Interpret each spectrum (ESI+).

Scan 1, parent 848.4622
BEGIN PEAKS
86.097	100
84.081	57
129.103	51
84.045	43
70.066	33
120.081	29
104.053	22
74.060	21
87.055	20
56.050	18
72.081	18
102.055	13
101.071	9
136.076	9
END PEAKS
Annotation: Small ions: 129.103 C6H13N2O+, 120.081 C8H10N+, 87.055 C3H7N2O+, 86.097 C5H12N+, 84.081 C5H10N+, 84.045 C4H6NO+, 74.060 C3H8NO+, 70.066 C4H8N+. Elutes at 241 s.

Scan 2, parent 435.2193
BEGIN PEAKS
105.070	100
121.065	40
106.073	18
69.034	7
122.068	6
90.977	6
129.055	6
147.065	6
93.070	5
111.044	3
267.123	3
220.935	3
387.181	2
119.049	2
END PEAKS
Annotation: Small ions: 129.055 C6H9O3+, 121.065 C8H9O+, 105.070 C8H9+, 69.034 C4H5O+. Elutes at 303 s.

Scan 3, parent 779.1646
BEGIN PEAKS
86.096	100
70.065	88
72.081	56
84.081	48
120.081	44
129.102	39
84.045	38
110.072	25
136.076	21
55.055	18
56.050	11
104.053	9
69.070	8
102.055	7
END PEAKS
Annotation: Small ions: 129.102 C6H13N2O+, 120.081 C8H10N+, 110.072 C5H8N3+, 86.096 C5H12N+, 84.081 C5H10N+, 84.045 C4H6NO+, 72.081 C4H10N+, 70.065 C4H8N+. Elutes at 280 s.

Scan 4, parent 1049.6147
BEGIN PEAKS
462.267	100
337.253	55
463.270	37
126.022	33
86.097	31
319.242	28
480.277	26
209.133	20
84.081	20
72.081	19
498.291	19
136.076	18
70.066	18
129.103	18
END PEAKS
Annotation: Small ions: 136.076 C8H10NO+, 129.103 C6H13N2O+, 86.097 C5H12N+, 84.081 C5H10N+, 72.081 C4H10N+, 70.066 C4H8N+. Elutes at 266 s.

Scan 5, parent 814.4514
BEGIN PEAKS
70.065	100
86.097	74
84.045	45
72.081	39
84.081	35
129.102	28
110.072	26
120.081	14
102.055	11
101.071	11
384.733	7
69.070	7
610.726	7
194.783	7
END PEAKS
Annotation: Small ions: 129.102 C6H13N2O+, 120.081 C8H10N+, 110.072 C5H8N3+, 86.097 C5H12N+, 84.081 C5H10N+, 84.045 C4H6NO+, 72.081 C4H10N+, 70.065 C4H8N+. Elutes at 214 s.

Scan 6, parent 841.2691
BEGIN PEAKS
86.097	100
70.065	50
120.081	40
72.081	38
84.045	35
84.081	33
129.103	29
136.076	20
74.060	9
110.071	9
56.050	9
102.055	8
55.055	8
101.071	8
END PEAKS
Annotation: Small ions: 136.076 C8H10NO+, 129.103 C6H13N2O+, 120.081 C8H10N+, 86.097 C5H12N+, 84.081 C5H10N+, 84.045 C4H6NO+, 72.081 C4H10N+, 70.065 C4H8N+. Elutes at 305 s.

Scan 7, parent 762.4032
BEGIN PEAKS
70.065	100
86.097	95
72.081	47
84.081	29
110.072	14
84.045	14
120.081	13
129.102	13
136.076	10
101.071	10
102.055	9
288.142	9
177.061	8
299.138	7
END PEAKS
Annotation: Small ions: 129.102 C6H13N2O+, 120.081 C8H10N+, 110.072 C5H8N3+, 86.097 C5H12N+, 84.081 C5H10N+, 84.045 C4H6NO+, 72.081 C4H10N+, 70.065 C4H8N+. Elutes at 199 s.

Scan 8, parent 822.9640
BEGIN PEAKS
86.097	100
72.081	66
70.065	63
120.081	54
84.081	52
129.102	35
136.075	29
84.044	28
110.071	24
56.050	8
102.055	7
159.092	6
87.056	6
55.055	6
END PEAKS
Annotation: Small ions: 129.102 C6H13N2O+, 120.081 C8H10N+, 110.071 C5H8N3+, 86.097 C5H12N+, 84.081 C5H10N+, 84.044 C4H6NO+, 72.081 C4H10N+, 70.065 C4H8N+. Elutes at 283 s.

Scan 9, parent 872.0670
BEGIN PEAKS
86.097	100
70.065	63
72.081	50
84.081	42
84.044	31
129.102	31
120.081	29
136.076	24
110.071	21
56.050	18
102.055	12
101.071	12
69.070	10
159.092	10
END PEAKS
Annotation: Small ions: 136.076 C8H10NO+, 129.102 C6H13N2O+, 120.081 C8H10N+, 86.097 C5H12N+, 84.081 C5H10N+, 84.044 C4H6NO+, 72.081 C4H10N+, 70.065 C4H8N+. Elutes at 300 s.

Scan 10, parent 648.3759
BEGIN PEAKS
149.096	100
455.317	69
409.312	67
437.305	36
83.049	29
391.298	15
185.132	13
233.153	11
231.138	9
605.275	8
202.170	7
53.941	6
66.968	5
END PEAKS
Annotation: Fragment formulas: 455.317 C29H43O4+, 409.312 C28H41O2+, 149.096 C10H13O+. C35H54NO10+; most likely C35H50O10 as [M+NH4]+. No structure assigned. Confidence 0.84. Elutes at 321 s.

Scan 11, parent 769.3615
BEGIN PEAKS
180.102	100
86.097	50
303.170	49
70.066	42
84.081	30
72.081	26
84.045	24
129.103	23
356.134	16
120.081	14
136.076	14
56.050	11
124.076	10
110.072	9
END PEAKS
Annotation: Small ions: 136.076 C8H10NO+, 129.103 C6H13N2O+, 120.081 C8H10N+, 86.097 C5H12N+, 84.081 C5H10N+, 84.045 C4H6NO+, 72.081 C4H10N+, 70.066 C4H8N+. Elutes at 266 s.
